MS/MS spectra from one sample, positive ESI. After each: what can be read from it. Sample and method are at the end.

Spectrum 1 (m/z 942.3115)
strong (>30%): 801.2440 813.2386 [C50H37O11+] 907.2408 907.2685 907.3003 [C56H45NO11+•] 925.2845 [C56H45O13+ (loss of NH3)]
medium (5-30%): 107.0476 199.0746 [C13H11O2+] 215.0692 [C13H11O3+] 229.0887 347.0923 [C21H15O5+] 451.1099 453.1390 [C21H25O11+] 613.1419 707.1602 707.1933 [C43H31O10+] 709.2151 801.1763
-> Ion formula C56H48NO13+; adduct and structure open. Likely class: 2-arylbenzofuran flavonoids. A better scan would help confirm this. Estimated probability 0.91. RT = 220 s

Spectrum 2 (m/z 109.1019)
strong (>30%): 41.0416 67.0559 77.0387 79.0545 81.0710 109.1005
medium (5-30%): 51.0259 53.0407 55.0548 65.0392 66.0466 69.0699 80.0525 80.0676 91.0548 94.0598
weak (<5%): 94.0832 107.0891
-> Tentative composition C8H13+. May be an in-source fragment. Some main peaks are unassigned, so the spectrum may be mixed. RT = 198 s

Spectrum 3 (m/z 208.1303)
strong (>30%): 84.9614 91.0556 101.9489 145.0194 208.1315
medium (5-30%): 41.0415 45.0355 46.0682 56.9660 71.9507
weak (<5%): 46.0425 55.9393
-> Ion formula C10H19NNaO2+; adduct and structure open. This ion alone may not settle the call. Some main peaks are unassigned, so the spectrum may be mixed. RT = 205 s

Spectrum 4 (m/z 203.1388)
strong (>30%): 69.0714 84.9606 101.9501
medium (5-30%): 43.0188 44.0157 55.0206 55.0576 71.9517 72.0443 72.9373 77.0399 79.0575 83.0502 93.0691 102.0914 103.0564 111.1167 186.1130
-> Tentative composition C9H19N2O3+. This spectrum alone may not be enough to confirm it. Some main peaks are unassigned, so the spectrum may be mixed. RT = 224 s

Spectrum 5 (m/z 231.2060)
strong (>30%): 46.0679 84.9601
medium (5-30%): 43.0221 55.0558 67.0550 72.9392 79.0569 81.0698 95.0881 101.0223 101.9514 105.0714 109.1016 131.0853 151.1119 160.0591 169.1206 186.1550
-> Tentative composition C12H27N2O2+. Some main peaks are unassigned, so the spectrum may be mixed. RT = 208 s

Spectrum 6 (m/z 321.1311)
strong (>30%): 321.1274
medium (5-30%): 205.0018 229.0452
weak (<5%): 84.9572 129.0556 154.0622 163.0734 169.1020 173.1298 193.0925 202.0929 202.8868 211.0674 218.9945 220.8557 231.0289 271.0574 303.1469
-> Low-mass fragments fit 169.1020 C13H13+, 129.0556 C6H9O3+. No confident formula. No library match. RT = 206 s

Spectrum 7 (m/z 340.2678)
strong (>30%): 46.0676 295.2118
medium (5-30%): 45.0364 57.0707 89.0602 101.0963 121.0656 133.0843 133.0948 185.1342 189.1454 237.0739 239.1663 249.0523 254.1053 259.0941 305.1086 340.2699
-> Losses from the precursor: C2H7N to 295.2118. Low-mass fragments fit 121.0656 C8H9O+, 89.0602 C4H9O2+, 57.0707 C4H9+. Commonly read as 89.0602 (polyethylene glycol unit), though other structures fit. No confident formula. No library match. RT = 233 s

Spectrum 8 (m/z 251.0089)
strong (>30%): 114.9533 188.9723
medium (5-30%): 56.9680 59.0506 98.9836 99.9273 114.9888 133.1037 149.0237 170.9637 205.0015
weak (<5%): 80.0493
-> Reads as inorganic or metal-containing ion. Estimated probability 0.80. RT = 212 s

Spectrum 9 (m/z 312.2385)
strong (>30%): 45.0364 89.0605 [C4H9O2+] 133.0854 [C6H13O3+] 295.2117 [C14H31O6+ (loss of NH3)]
medium (5-30%): 57.0731 83.0865 [C6H11+] 101.0965 [C6H13O+] 145.1220 [C8H17O2+] 177.1148 189.1462 239.1479 [C10H23O6+ (loss of C4H11N)]
weak (<5%): 41.0419 46.0672 73.0639 87.0474 195.1190 239.1655 251.1841 [C12H27O5+ (loss of C2H7NO)]
-> Likely 2-[2-[2-[2-(2-butoxyethoxy)ethoxy]ethoxy]ethoxy]ethanol, CCCCOCCOCCOCCOCCOCCO (C14H30O6, [M+NH4]+). Likely class: Organooxygen compounds. Estimated probability 0.72. RT = 229 s.
Candidates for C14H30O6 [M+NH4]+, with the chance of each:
0.72 2-[2-[2-[2-(2-butoxyethoxy)ethoxy]ethoxy]ethoxy]ethanol, CCCCOCCOCCOCCOCCOCCO
0.28 other

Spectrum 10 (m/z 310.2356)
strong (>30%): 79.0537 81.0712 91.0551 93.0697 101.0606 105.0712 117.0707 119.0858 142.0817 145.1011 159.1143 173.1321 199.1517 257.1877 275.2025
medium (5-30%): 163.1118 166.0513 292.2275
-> Ion formula C18H32NO3+; adduct and structure open. A better scan would help confirm this. RT = 231 s

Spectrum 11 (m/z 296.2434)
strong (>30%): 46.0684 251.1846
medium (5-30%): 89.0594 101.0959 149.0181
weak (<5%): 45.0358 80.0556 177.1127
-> Losses from the precursor: C2H7N to 251.1846. Low-mass fragments fit 89.0594 C4H9O2+. Commonly read as 89.0594 (polyethylene glycol unit), though other structures fit. No confident formula. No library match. RT = 222 s

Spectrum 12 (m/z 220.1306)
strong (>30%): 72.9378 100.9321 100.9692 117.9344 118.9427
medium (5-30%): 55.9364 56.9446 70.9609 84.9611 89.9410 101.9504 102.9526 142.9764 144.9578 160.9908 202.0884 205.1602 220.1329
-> Ion formula C11H19NNaO2+; adduct and structure open. This ion alone may not settle the call. Some main peaks are unassigned, so the spectrum may be mixed. RT = 219 s

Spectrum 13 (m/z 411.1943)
strong (>30%): 145.0274 177.0537 [C10H9O3+ feruloyl acylium] 235.1403 265.1530
medium (5-30%): 117.0379 147.0391 [C4H7N2O4+] 147.0516 248.1378 365.0268
weak (<5%): 72.0824 89.0370
-> Likely COc1cc(C=CC(=O)NCCCCNC(=O)C=Cc2ccc(O)cc2)ccc1O (C23H26N2O5, [M+H]+). Likely class: Cinnamic acids and derivatives. Estimated probability 0.72. RT = 212 s.
Candidates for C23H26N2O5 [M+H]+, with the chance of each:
0.72 COc1cc(C=CC(=O)NCCCCNC(=O)C=Cc2ccc(O)cc2)ccc1O
0.04 Coumaroyl feruloylputrescine, COc1cc(C=CC(=O)N(CCCCN)C(=O)C=Cc2ccc(O)cc2)ccc1O
0.24 other

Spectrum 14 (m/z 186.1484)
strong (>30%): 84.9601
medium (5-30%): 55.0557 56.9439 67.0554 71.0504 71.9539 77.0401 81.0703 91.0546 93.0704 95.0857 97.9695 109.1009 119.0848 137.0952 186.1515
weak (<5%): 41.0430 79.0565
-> Ion formula C10H20NO2+; adduct and structure open. Some main peaks are unassigned, so the spectrum may be mixed. RT = 228 s

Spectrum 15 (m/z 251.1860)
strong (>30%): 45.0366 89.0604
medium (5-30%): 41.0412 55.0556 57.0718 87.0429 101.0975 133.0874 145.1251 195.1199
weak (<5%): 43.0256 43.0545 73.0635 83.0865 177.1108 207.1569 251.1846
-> Ion formula C12H27O5+; adduct and structure open. A better scan would help confirm this. Some main peaks are unassigned, so the spectrum may be mixed. RT = 223 s

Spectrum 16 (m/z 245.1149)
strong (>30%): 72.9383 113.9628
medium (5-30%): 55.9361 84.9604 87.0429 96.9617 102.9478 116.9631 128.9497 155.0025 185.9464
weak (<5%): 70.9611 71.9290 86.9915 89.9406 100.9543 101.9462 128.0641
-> Ion formula C10H22KO4+; adduct and structure open. This ion alone may not settle the call. Some main peaks are unassigned, so the spectrum may be mixed. RT = 213 s

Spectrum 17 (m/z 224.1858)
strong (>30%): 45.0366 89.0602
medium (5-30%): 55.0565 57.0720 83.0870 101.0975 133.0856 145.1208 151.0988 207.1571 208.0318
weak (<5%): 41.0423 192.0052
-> Ion formula C10H26NO4+; adduct and structure open. This ion alone may not settle the call. Some main peaks are unassigned, so the spectrum may be mixed. RT = 214 s

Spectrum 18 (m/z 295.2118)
strong (>30%): 45.0362 89.0598 [C4H9O2+] 133.0855 [C6H13O3+]
medium (5-30%): 55.0575 57.0721 83.0851 [C6H11+] 84.9591 101.0970 [C6H13O+] 145.1212 177.1110 203.1002 231.1428 249.0868 254.1041 277.0770 277.1358 277.1593 295.2123 [precursor]
-> C14H31O6+; most likely C14H30O6 as [M+H]+. No structure assigned. Likely class: Organooxygen compounds. A better scan would help confirm this. Estimated probability 0.91. RT = 229 s.
Candidates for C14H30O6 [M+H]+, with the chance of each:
0.32 2-[2-[2-[2-(2-butoxyethoxy)ethoxy]ethoxy]ethoxy]ethanol, CCCCOCCOCCOCCOCCOCCO
0.03 CCC(C)OCCOCCOCCOCCOCCO
0.65 other

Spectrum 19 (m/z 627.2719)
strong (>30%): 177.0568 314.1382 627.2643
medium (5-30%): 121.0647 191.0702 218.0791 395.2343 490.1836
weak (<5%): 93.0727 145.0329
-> The ion at 314.1382 would be the monomer if this is a proton-bound dimer. Tentative formulas, best first: C36H39N2O8+ (91% of fragment height). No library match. RT = 221 s

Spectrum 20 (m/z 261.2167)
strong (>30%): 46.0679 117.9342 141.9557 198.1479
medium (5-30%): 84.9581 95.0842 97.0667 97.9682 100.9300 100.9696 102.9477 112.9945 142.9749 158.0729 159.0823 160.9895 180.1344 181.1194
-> No confident formula. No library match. RT = 234 s

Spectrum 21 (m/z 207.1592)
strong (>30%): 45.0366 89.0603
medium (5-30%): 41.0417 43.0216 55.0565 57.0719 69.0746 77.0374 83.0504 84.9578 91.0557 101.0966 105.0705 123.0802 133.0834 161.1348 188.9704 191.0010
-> [M+H]+ of C10H22O4; best candidate, uncertain: Triethylene glycol monobutyl ether, CCCCOCCOCCOCCO. Some main peaks are unassigned, so the spectrum may be mixed. RT = 210 s

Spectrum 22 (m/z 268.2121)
strong (>30%): 45.0363 89.0603 [C4H9O2+] 251.1876
medium (5-30%): 55.0579 57.0725 101.0959 [C6H13O+] 133.0851 [C6H13O3+] 145.1226 [C8H17O2+] 177.1161 195.1224 [C8H19O5+ (loss of C4H11N)]
weak (<5%): 41.0437 73.0667 83.0852 [C6H11+] 83.0926 91.0540 107.0692 151.0967
-> Likely Tetraethyleneglycol monobutyl ether, CCCCOCCOCCOCCOCCO (C12H26O5, [M+NH4]+). Likely class: Organooxygen compounds. Estimated probability 0.89. RT = 226 s.
Candidates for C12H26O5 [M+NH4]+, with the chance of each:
0.89 Tetraethyleneglycol monobutyl ether, CCCCOCCOCCOCCOCCO
0.11 other

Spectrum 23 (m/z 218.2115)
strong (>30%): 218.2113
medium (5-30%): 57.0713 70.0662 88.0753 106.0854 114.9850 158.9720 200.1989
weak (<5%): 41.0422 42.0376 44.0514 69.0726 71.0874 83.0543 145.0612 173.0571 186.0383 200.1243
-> C12H28NO2+; most likely C12H27NO2 as [M+H]+. No structure assigned. RT = 222 s

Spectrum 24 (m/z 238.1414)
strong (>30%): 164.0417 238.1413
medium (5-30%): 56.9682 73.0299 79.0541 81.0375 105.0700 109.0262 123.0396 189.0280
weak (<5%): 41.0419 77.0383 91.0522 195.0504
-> Ion formula C11H21NNaO3+; adduct and structure open. This ion alone may not settle the call. RT = 234 s

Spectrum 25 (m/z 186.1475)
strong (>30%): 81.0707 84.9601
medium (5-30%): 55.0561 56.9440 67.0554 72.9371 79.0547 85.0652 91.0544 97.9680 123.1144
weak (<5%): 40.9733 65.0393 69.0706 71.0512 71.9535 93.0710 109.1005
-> Tentative composition C10H20NO2+. A better scan would help confirm this. Some main peaks are unassigned, so the spectrum may be mixed. RT = 202 s

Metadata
Source given for the study: unidentified soil organisms
Instrument: TripleTOF 5600
Sample: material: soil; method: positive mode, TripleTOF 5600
Study: Nitrogen deposition soil samples
Keywords: untargeted soil metabolomics
Repository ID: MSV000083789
